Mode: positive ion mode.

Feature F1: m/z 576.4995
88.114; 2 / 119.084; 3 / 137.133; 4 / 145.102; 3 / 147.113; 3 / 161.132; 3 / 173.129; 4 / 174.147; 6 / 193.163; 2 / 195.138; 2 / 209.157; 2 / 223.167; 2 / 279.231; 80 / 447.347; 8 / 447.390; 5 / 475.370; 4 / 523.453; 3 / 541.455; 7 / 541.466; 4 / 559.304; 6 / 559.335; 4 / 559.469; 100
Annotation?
Candidate ion formulas, none certain: C36H66NO4+ (score 0.75, explains 59%). Under C36H66NO4+: fragment formulas: 559.469 C36H63O4+, 447.347 C28H47O4+, 279.231 C18H31O2+, 137.133 C10H17+. tR 4.0 min.

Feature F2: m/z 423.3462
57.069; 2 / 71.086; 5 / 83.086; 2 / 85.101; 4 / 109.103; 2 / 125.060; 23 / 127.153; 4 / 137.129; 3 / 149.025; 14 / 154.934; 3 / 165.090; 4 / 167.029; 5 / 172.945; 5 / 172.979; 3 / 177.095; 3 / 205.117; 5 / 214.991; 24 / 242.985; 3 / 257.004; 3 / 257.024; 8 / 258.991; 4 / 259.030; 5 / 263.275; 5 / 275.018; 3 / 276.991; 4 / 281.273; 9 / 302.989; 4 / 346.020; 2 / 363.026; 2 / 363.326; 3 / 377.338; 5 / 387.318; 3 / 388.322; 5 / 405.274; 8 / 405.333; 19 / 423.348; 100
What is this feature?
Best ion formula, uncertain: C26H47O4+. tR 4.0 min.

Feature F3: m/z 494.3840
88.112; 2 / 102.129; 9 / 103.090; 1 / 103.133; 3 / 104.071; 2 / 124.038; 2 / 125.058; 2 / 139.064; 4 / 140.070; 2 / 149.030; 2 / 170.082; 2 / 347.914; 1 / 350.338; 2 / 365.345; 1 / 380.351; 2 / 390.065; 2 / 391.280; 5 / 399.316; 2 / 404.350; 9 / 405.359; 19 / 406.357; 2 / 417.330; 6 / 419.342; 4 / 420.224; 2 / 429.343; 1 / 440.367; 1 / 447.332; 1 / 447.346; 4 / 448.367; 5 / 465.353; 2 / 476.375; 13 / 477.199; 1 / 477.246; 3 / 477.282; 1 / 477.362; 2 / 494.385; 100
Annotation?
Best ion formula, uncertain: C29H52NO5+. This scan alone may not settle the call. Confidence 0.77. tR 4.2 min.
Peaks: 494.385 precursor; 476.375 C29H50NO4+ (loss of H2O); 447.346 C28H47O4+ (loss of CH5NO); 419.342 C26H45NO3+•; 405.359 C23H49O5+ (loss of C6H3N); 380.351 C24H46NO2+ (loss of C5H6O3); 170.082 C8H12NO3+; 124.038 C6H6NO2+; 104.071 C4H10NO2+; 102.129 C6H16N+; 88.112 C5H14N+
Structure candidates for C29H48O5 [M+NH4]+, most likely first: CC12CCC(O)CC1CCC1C3CC4OC5(CC(C)(C)C(C)(C)O5)C(C)(O)C4C3(C)CC(O)C12 (0.07); CCC1(O)C2C(CC3C4CCC5CC(O)CCC5(C)C4C(O)CC32C)OC12CC(C)C(C)(C)O2 (0.04); none of these (0.89)

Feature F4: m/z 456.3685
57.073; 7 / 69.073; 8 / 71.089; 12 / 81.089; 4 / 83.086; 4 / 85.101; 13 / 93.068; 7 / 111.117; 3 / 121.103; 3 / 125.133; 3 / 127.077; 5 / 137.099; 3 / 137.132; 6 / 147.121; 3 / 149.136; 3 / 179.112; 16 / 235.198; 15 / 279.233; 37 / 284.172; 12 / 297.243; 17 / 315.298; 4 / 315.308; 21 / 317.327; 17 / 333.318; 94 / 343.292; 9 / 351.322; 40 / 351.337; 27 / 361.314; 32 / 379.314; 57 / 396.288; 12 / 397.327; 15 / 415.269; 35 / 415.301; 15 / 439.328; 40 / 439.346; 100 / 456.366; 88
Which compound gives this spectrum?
Best ion formula, uncertain: C26H50NO5+. tR 4.1 min.

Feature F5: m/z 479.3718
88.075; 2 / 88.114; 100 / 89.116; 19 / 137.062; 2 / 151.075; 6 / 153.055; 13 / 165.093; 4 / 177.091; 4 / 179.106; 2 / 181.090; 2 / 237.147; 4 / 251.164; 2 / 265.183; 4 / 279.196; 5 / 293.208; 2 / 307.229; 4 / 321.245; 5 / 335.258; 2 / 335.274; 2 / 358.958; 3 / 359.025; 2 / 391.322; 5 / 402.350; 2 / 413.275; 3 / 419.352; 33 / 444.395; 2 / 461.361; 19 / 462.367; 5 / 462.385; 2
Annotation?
Losses from the precursor: H2O to 461.361, C2H4O2 to 419.352. tR 4.2 min.

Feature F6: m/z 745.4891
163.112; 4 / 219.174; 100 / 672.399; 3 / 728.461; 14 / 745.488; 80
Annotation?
[M+NH4]+ of C44H61N3O6; best candidate, uncertain: CC(C)(C)c1cc(Cn2c(=O)n(Cc3cc(C(C)(C)C)c(O)c(C(C)(C)C)c3)c(=O)n(Cc3cc(C(C)(C)C)c(O)c(C(C)(C)C)c3)c2=O)ccc1O. Confidence 0.67. tR 4.3 min.
Peaks: 745.488 precursor; 728.461 C44H62N3O6+ (loss of NH3); 219.174 C15H23O+; 163.112 C11H15O+
Structure candidates for C44H61N3O6 [M+NH4]+, most likely first: CC(C)(C)c1cc(Cn2c(=O)n(Cc3cc(C(C)(C)C)c(O)c(C(C)(C)C)c3)c(=O)n(Cc3cc(C(C)(C)C)c(O)c(C(C)(C)C)c3)c2=O)ccc1O (0.67); none of these (0.33)

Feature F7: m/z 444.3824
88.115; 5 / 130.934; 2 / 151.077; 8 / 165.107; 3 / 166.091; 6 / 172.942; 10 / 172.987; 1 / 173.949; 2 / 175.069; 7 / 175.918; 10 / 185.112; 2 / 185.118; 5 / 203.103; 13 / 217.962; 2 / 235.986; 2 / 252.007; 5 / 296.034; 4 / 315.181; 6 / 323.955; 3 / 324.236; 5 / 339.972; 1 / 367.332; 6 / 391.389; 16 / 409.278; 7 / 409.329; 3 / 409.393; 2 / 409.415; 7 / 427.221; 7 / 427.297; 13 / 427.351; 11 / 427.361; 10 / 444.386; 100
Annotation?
Best ion formula, uncertain: C29H50NO2+. This scan alone may not settle the call. tR 4.2 min.

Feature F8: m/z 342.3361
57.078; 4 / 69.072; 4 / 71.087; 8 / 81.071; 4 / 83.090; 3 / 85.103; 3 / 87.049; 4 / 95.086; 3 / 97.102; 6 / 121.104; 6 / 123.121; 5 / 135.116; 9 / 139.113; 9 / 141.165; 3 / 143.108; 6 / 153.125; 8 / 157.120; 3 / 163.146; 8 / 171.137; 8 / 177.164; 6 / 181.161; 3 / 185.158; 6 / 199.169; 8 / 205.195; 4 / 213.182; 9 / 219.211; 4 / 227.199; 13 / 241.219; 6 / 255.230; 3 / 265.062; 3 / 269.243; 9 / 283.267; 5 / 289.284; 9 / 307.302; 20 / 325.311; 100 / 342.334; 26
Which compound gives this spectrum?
Ion formula C21H44NO2+; adduct and structure open. This scan alone may not settle the call. Confidence 0.96. tR 4.1 min.
Peaks: 342.334 precursor; 325.311 C21H41O2+ (loss of NH3); 199.169 C12H23O2+ (loss of C9H21N); 177.164 C13H21+ (loss of C8H23NO2); 143.108 C8H15O2+ (loss of C13H29N); 135.116 C10H15+; 97.102 C7H13+
Structure candidates for C21H40O2 [M+NH4]+, most likely first: 10-[(1R,2S)-2-octylcyclopropyl]decanoic acid, CCCCCCCCC1CC1CCCCCCCCCC(=O)O (0.18); 8-[(1S,2R)-2-decylcyclopropyl]octanoic acid, CCCCCCCCCCC1CC1CCCCCCCC(=O)O (0.04); CCCCCCC1CC1CCCCCCCCCCCC(=O)O (in silico) (0.03); none of these (0.75)

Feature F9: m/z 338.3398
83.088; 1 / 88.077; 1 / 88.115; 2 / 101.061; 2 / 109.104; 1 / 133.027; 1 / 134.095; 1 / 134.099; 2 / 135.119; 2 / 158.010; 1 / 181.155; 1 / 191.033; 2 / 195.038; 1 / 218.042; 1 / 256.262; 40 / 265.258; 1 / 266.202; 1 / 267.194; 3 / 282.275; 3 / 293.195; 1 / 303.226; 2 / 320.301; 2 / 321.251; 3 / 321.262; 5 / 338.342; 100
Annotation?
Best ion formula, uncertain: C22H44NO+. Confidence 0.65. tR 4.2 min.
Peaks: 338.342 precursor; 256.262 C16H34NO+ (loss of C6H10)
Structure candidates for C22H43NO [M+H]+, most likely first: N-cyclohexylhexadecanamide, CCCCCCCCCCCCCCCC(=O)NC1CCCCC1 (0.16); none of these (0.84)

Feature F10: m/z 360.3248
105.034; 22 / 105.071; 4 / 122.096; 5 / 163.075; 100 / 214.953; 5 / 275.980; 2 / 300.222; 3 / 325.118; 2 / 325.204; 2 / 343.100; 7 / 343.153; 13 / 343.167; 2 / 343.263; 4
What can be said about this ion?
Ion formula C24H42NO+; adduct and structure open. This scan alone may not settle the call. Some main peaks are unassigned, so the spectrum may be mixed. tR 4.0 min.

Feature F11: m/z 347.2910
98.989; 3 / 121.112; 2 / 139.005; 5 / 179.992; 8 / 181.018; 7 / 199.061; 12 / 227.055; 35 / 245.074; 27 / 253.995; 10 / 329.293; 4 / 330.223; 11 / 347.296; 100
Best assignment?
Ion formula C21H40NaO2+; adduct and structure open. Another ion of the same compound would help confirm this. tR 4.1 min.

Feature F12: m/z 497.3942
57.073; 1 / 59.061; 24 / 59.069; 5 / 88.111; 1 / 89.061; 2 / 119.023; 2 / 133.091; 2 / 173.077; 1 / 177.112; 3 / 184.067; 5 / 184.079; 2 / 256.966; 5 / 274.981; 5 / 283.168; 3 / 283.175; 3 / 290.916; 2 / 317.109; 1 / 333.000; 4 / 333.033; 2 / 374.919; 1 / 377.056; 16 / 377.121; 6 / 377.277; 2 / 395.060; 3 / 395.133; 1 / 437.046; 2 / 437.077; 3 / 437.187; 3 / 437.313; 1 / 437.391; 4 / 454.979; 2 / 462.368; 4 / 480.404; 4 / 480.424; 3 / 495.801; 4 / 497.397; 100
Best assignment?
Best ion formula, uncertain: C28H53N2O5+. Another ion of the same compound would help confirm this. tR 4.1 min.

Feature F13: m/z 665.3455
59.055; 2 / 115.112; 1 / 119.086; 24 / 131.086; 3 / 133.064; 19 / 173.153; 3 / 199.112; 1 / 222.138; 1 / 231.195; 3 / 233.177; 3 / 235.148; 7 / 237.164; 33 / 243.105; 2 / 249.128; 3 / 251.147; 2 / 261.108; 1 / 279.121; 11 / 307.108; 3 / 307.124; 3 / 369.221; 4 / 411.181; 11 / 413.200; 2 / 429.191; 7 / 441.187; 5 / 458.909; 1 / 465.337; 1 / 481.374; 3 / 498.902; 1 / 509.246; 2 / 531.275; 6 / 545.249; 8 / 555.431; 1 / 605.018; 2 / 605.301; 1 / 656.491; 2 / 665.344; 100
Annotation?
By mass alone: 131.086 C10H11+, 119.086 C9H11+. tR 4.3 min.

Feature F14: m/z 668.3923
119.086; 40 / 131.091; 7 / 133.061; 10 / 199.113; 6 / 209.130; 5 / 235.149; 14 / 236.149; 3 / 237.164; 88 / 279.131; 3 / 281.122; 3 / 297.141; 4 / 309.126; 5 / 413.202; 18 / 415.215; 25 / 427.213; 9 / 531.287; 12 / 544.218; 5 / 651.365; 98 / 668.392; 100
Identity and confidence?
Losses from the precursor: NH3 to 651.365. By mass alone: 119.086 C9H11+. tR 4.2 min.

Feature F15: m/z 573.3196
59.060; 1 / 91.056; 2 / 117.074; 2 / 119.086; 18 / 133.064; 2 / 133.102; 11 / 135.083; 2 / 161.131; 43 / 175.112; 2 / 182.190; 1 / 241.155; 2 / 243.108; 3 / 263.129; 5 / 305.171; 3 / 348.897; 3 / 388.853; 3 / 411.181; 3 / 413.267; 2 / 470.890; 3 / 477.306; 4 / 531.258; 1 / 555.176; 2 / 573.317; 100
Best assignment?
By mass alone: 133.102 C10H13+, 119.086 C9H11+. tR 4.1 min.

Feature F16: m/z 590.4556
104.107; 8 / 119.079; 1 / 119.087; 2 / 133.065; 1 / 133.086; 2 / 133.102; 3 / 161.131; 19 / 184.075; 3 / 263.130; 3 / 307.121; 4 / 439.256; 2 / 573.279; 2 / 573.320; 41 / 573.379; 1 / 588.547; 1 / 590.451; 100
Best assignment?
Best ion formula, uncertain: C32H65NO6P+. tR 4.1 min.

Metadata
Organism or sample type: Homo sapiens
This injection: material: plasma; time: visit 4; clinical group: metabolic syndrome
Project: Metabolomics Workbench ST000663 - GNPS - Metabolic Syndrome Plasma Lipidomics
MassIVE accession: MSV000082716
